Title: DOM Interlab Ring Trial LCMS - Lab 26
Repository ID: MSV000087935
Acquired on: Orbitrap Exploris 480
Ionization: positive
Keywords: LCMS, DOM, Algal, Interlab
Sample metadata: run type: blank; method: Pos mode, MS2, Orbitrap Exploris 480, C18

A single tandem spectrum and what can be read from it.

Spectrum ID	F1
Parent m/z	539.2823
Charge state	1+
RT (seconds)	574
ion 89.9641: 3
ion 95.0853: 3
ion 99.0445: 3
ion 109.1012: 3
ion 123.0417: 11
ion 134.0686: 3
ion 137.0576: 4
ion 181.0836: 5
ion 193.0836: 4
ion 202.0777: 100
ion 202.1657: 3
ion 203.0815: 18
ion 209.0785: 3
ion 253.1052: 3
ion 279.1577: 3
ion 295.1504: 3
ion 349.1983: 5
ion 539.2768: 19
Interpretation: Unassigned.
